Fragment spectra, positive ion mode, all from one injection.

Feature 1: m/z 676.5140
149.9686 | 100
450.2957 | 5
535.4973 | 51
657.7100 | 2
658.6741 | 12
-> Reads as inorganic or metal-containing ion. This scan alone may not settle the call. Eluted at 20.5 min.

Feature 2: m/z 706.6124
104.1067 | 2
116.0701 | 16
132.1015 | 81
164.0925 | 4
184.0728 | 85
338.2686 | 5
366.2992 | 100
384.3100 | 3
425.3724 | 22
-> By mass alone: 132.1015 C6H14NO2+, 116.0701 C5H10NO2+. Formula: undetermined. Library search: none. Eluted at 20.8 min.

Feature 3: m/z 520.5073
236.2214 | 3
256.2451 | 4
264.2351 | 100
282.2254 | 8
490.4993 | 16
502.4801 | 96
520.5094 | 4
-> The ion is C34H66NO2+. This scan alone may not settle the call. Much of the strong signal is not assigned to this ion. Eluted at 21.2 min.

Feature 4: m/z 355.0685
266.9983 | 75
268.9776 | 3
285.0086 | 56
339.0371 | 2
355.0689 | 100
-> Reads as siloxane background ion. Eluted at 21.0 min.

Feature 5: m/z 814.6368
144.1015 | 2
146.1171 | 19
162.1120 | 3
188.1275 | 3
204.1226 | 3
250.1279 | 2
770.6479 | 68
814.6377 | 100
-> Losses from the precursor: CO2 to 770.6479. By mass alone: 146.1171 C7H16NO2+. Formula: undetermined. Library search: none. Eluted at 21.0 min.

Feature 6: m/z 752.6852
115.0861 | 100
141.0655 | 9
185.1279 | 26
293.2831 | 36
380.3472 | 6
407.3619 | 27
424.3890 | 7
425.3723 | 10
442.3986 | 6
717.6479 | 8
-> By mass alone: 141.0655 C6H9N2O2+, 115.0861 C5H11N2O+. Formula candidates: C45H90N3O5+ 0.11. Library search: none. Eluted at 20.5 min.

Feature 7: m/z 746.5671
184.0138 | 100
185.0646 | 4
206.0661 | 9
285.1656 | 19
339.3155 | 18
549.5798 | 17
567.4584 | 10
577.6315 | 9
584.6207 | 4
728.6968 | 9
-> Ion formula probably C41H81NO8P+. This scan alone may not settle the call. Eluted at 20.4 min.

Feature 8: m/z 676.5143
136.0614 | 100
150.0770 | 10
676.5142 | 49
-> Reads as inorganic or metal-containing ion. This scan alone may not settle the call. Eluted at 20.3 min.

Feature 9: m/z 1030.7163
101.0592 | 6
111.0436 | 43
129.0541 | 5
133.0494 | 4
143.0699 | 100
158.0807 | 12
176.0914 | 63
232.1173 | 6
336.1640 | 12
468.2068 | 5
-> By mass alone: 158.0807 C7H12NO3+, 143.0699 C7H11O3+, 111.0436 C6H7O2+, 101.0592 C5H9O2+. Formula: undetermined. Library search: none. Eluted at 19.5 min.

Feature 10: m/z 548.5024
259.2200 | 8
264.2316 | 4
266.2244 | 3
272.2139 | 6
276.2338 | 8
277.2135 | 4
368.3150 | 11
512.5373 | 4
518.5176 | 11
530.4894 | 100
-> Probably Cer 35:3;O2, C35H65NO3, as [M+H]+. This scan alone may not settle the call. Eluted at 19.9 min.
Peak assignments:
- m/z 530.4894 C35H64NO2+ (loss of H2O)
- m/z 368.3150 C22H42NO3+

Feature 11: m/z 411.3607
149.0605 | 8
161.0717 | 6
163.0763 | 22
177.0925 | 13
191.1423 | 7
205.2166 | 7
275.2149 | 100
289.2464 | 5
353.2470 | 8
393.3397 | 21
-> Ion formula probably C29H47O+. This scan alone may not settle the call. Much of the strong signal is not assigned to this ion. Eluted at 19.8 min.

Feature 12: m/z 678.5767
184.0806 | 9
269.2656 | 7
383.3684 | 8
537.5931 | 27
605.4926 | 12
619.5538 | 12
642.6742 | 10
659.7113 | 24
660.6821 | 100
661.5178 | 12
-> The ion is C38H81NO6P+. This scan alone may not settle the call. Eluted at 20.7 min.

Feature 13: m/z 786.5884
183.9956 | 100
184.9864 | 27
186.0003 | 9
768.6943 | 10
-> Ion formula probably C44H83NO8P+. The selected precursor is its M+2 isotope peak. Eluted at 19.6 min.

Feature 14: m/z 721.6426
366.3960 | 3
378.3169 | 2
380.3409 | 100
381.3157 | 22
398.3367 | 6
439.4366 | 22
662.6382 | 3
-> Formula candidates: C44H85N2O5+ 0.61. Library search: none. Eluted at 21.3 min.

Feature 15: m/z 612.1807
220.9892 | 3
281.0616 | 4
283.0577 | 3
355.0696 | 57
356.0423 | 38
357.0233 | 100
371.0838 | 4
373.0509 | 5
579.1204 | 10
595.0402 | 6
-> Reads as siloxane background ion. This scan alone may not settle the call. Eluted at 20.8 min.

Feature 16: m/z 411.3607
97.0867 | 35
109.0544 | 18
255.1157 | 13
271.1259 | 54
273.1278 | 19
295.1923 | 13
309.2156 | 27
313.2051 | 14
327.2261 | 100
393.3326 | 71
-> The ion is C29H47O+. This scan alone may not settle the call. Much of the strong signal is not assigned to this ion. Eluted at 19.5 min.

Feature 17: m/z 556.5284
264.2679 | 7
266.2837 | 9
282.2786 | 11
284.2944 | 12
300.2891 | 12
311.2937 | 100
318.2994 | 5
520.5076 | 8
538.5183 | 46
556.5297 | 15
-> C34H70NO4+; most likely C34H69NO4 as [M+H]+. No structure assigned. Eluted at 20.2 min.
Peak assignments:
- m/z 556.5297 precursor
- m/z 538.5183 C34H68NO3+ (loss of H2O)
- m/z 520.5076 C34H66NO2+ (loss of 2 H2O)
- m/z 318.2994 C18H40NO3+
- m/z 311.2937 C20H39O2+
- m/z 300.2891 C18H38NO2+
- m/z 284.2944 C18H38NO+
- m/z 282.2786 C18H36NO+
- m/z 266.2837 C18H36N+
- m/z 264.2679 C18H34N+

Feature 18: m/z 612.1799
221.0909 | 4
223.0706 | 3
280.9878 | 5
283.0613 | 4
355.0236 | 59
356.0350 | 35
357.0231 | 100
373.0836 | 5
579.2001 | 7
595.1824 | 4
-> Reads as siloxane background ion. This scan alone may not settle the call. Eluted at 20.9 min.

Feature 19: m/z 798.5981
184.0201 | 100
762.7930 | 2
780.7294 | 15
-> Ion formula probably C45H85NO8P+. Eluted at 20.8 min.

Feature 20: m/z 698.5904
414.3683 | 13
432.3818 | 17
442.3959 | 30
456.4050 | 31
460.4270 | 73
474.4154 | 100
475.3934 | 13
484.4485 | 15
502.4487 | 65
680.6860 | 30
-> C41H80NO7+; most likely C41H79NO7 as [M+H]+. No structure assigned. This scan alone may not settle the call. Eluted at 20.3 min.
Peak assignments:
- m/z 474.4154 C27H56NO5+
- m/z 460.4270 C31H56O2+•
- m/z 456.4050 C27H54NO4+

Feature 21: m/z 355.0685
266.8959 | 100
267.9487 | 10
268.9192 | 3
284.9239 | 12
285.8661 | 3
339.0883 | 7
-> Reads as siloxane background ion. This scan alone may not settle the call. Eluted at 21.0 min.

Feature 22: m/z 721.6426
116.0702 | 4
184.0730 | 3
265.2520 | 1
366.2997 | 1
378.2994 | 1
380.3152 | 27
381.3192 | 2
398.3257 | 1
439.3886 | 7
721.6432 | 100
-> Formula candidates: C44H85N2O5+ 0.54. Under C44H85N2O5+: fragments: 439.3886 C26H51N2O3+, 398.3257 C23H44NO4+, 380.3152 C23H42NO3+, 265.2520 C18H33O+, 116.0702 C5H10NO2+. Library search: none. Eluted at 21.3 min.

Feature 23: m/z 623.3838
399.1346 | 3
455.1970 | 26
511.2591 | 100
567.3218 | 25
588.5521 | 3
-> Losses from the precursor: C4H8 to 567.3218. Formula candidates: C38H56O5P+ 0.24. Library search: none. Eluted at 21.1 min.

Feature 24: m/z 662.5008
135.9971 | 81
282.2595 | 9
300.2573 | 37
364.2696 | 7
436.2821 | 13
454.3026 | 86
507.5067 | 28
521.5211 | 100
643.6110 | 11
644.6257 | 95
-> Reads as inorganic or metal-containing ion. This scan alone may not settle the call. Eluted at 19.6 min.

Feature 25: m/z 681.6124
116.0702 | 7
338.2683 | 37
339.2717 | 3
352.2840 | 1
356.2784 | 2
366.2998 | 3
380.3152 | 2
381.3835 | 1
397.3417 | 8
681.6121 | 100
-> Ion formula probably C41H81N2O5+. Eluted at 19.7 min.
Peak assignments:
- m/z 681.6121 precursor
- m/z 397.3417 C23H45N2O3+
- m/z 380.3152 C23H42NO3+
- m/z 366.2998 C22H40NO3+
- m/z 356.2784 C20H38NO4+
- m/z 338.2683 C20H36NO3+
- m/z 116.0702 C5H10NO2+
Candidates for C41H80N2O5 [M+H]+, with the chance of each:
- CCCCCCCCCCCCCCCCCC(=O)OC(CCCCCCCCC)CCCCCCCC(=O)NC(CCCN)C(=O)O 0.24
- CCCCCCCCCCCCCCCCCC(=O)OC(CCCCCCCCCCCCCCC)CC(=O)NC(CCCN)C(=O)O 0.11
- 5-amino-2-(9-hexadecanoyloxyicosanoylamino)pentanoic acid, CCCCCCCCCCCCCCCC(=O)OC(CCCCCCCCCCC)CCCCCCCC(=O)NC(CCCN)C(=O)O 0.06
- none of these 0.59

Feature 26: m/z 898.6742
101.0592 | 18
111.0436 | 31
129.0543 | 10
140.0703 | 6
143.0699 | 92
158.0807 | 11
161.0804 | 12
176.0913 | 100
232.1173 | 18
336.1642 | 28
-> By mass alone: 158.0807 C7H12NO3+, 143.0699 C7H11O3+, 140.0703 C7H10NO2+, 129.0543 C6H9O3+, 111.0436 C6H7O2+. Formula: undetermined. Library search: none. Eluted at 20.7 min.

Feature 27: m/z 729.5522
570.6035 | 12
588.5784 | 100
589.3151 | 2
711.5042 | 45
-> The ion is C40H78N2O7P+. This scan alone may not settle the call. Eluted at 20.1 min.

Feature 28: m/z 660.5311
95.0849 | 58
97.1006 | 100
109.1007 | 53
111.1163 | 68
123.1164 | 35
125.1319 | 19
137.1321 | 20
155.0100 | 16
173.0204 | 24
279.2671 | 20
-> Ion formula probably C37H75NO6P+. Eluted at 20.4 min.
Peak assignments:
- m/z 279.2671 C19H35O+
- m/z 173.0204 C3H10O6P+
- m/z 155.0100 C3H8O5P+
- m/z 137.1321 C10H17+
- m/z 125.1319 C9H17+
- m/z 123.1164 C9H15+
- m/z 111.1163 C8H15+
- m/z 109.1007 C8H13+
- m/z 97.1006 C7H13+
- m/z 95.0849 C7H11+

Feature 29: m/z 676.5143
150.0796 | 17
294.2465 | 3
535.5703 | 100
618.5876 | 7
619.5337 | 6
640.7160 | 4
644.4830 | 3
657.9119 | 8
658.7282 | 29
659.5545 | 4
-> Reads as inorganic or metal-containing ion. This scan alone may not settle the call. Eluted at 20.3 min.

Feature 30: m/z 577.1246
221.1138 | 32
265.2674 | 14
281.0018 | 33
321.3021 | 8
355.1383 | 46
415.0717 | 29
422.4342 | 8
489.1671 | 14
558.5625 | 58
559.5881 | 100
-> Reads as siloxane background ion. This scan alone may not settle the call. Eluted at 21.0 min.

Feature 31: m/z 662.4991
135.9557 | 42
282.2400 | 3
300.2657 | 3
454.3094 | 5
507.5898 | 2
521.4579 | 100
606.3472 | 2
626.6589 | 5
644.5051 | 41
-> Reads as inorganic or metal-containing ion. This scan alone may not settle the call. Eluted at 19.9 min.

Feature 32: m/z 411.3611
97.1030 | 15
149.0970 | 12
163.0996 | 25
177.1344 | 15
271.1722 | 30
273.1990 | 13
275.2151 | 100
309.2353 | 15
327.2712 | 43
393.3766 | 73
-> The ion is C29H47O+. This scan alone may not settle the call. Much of the strong signal is not assigned to this ion. Eluted at 19.6 min.

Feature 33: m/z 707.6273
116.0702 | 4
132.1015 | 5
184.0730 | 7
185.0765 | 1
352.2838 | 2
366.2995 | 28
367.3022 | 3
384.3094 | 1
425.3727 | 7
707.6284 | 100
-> Formula candidates: C43H83N2O5+ 0.65. Under C43H83N2O5+: fragment formulas: 425.3727 C25H49N2O3+, 384.3094 C22H42NO4+, 366.2995 C22H40NO3+, 352.2838 C21H38NO3+, 132.1015 C6H14NO2+, 116.0702 C5H10NO2+. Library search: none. Eluted at 20.6 min.

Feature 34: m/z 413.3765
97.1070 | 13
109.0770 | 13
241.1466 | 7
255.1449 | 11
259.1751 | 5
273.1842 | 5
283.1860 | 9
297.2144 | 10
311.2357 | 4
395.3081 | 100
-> Ion formula probably C29H49O+. This scan alone may not settle the call. Much of the strong signal is not assigned to this ion. Eluted at 20.2 min.

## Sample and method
Source given for the study: soil microbial community
MS platform: LTQ Orbitrap Velos Pro
Study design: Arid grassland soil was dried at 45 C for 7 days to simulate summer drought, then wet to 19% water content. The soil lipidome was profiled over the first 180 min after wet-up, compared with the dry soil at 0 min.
Run details: treatment: dry soil, no rewetting; time: 0 min after wet-up; material: arid grassland soil; method: LC-MS/MS positive mode, reversed-phase lipidomics
Study: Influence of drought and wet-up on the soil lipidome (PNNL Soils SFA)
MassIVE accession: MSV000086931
